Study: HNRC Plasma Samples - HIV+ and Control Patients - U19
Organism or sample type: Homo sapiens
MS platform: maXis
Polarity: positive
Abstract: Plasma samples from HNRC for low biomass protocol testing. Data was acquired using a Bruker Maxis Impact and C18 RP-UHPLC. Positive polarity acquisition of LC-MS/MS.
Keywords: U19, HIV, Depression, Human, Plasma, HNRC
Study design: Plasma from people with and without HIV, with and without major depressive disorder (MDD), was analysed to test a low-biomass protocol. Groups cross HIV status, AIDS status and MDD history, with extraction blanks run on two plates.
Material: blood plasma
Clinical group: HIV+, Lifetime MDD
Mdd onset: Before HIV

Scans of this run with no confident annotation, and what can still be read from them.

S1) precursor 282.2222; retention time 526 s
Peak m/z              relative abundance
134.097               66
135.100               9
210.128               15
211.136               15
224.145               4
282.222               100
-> Tentatively N-phenyl-4-(2,4,4-trimethylpentan-2-yl)aniline, CC(C)(C)CC(C)(C)c1ccc(Nc2ccccc2)cc1 (C20H27N, [M+H]+). Class: Benzene and substituted derivatives.
Peak assignments: 134.097 C9H12N+ | 210.128 C15H16N+ | 211.136 C15H17N+• | 224.145 C16H18N+ | 282.222 C20H28N+ precursor
Structure candidates for C20H27N [M+H]+, most likely first: N-phenyl-4-(2,4,4-trimethylpentan-2-yl)aniline, CC(C)(C)CC(C)(C)c1ccc(Nc2ccccc2)cc1: 0.58 | DBDPA, CC(C)(C)c1ccc(Nc2ccc(C(C)(C)C)cc2)cc1: 0.10 | 4-(2-methylheptan-2-yl)-N-phenylaniline, CCCCCC(C)(C)c1ccc(Nc2ccccc2)cc1: 0.06 | not listed: 0.26

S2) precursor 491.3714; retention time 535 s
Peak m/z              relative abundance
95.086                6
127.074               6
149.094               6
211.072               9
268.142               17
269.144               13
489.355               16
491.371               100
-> Ion formula probably C28H52NaO5+. A better scan would help confirm this.

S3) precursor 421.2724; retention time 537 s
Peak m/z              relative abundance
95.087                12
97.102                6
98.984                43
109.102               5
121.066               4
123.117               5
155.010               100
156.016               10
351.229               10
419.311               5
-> Likely formula C21H41O6P ([M+H]+, ion C21H42O6P+).
Peak assignments: 95.087 C7H11+ | 97.102 C7H13+ | 98.984 H4O4P+ | 109.102 C8H13+ | 121.066 C8H9O+ | 123.117 C9H15+ | 155.010 C3H8O5P+

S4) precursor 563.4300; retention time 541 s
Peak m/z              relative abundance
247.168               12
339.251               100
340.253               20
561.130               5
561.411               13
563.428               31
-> Likely formula C32H60O6 ([M+Na]+, ion C32H60NaO6+). A better scan would help confirm this.
Peak assignments: 247.168 C14H24NaO2+ | 339.251 C18H36NaO4+ | 563.428 C32H60NaO6+ precursor

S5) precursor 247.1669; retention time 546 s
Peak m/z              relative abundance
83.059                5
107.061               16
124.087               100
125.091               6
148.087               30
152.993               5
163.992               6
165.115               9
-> Ion formula probably C12H19N6+.
Peak assignments: 107.061 C6H7N2+ | 124.087 C6H10N3+ | 148.087 C8H10N3+ | 165.115 C8H13N4+

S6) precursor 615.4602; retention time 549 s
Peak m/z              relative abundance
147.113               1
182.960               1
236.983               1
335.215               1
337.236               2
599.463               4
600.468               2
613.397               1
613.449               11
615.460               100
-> Ion formula probably C36H64NaO6+. A better scan would help confirm this.

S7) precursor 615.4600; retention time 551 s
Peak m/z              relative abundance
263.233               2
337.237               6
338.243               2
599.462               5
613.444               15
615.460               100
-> Ion formula probably C36H64NaO6+.

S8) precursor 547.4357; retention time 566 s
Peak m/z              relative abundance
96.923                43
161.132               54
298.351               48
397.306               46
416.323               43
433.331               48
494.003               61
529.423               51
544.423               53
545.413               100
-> Ion formula probably C34H59O5+. A better scan would help confirm this. Much of the strong signal is not assigned to this ion.

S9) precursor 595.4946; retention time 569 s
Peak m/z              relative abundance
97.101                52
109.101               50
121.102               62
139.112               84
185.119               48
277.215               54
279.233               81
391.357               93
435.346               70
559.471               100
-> Likely formula C36H66O6 ([M+H]+, ion C36H67O6+).
Peak assignments: 97.101 C7H13+ | 109.101 C8H13+ | 121.102 C9H13+ | 139.112 C9H15O+ | 279.233 C18H31O2+ | 391.357 C26H47O2+
Structure candidates for C36H66O6 [M+H]+, most likely first: 13,24-dioxohexatriacontanedioic acid, O=C(O)CCCCCCCCCCCC(=O)CCCCCCCCCCC(=O)CCCCCCCCCCCC(=O)O: 0.04 | CCCCCCC(O)CC=CCCCCCCC(C(=O)O)C(=CCCCCCCCCO)CCCCCCCC(=O)O: 0.03 | not listed: 0.93

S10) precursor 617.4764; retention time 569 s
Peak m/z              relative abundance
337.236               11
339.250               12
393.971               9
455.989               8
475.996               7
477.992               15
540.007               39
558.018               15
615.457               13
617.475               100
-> Ion formula probably C36H66NaO6+. A better scan would help confirm this.

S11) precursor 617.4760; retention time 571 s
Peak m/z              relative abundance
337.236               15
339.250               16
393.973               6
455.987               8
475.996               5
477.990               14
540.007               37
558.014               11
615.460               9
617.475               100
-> Ion formula probably C36H66NaO6+. A better scan would help confirm this.

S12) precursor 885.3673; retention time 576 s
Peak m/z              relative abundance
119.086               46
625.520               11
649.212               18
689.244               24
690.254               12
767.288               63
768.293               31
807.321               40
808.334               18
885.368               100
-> Tentatively CC(C)(c1ccccc1)c1ccc(OP2(=O)OCC3(CO2)COP(=O)(Oc2ccc(C(C)(C)c4ccccc4)cc2C(C)(C)c2ccccc2)OC3)c(C(C)(C)c2ccccc2)c1 (C53H58O8P2, [M+H]+).
Peak assignments: 119.086 C9H11+ | 649.212 C35H39O8P2+ | 689.244 C38H43O8P2+ | 767.288 C51H45O3P2+ | 807.321 C47H53O8P2+ | 808.334 C47H54O8P2+• | 885.368 C53H59O8P2+ precursor
Structure candidates for C53H58O8P2 [M+H]+, most likely first: CC(C)(c1ccccc1)c1ccc(OP2(=O)OCC3(CO2)COP(=O)(Oc2ccc(C(C)(C)c4ccccc4)cc2C(C)(C)c2ccccc2)OC3)c(C(C)(C)c2ccccc2)c1: 0.54 | not listed: 0.46

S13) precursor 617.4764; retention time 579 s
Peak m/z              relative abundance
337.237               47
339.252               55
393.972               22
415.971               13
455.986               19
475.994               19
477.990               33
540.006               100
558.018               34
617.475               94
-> Ion formula probably C36H66NaO6+. A better scan would help confirm this. Much of the strong signal is not assigned to this ion.

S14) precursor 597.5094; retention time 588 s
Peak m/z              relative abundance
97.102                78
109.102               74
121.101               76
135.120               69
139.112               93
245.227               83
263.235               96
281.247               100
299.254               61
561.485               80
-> Ion formula probably C36H69O6+. A better scan would help confirm this.

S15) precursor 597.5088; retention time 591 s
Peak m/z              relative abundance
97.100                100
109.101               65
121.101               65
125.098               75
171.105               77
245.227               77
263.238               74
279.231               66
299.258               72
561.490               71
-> Ion formula probably C36H69O6+. A better scan would help confirm this.
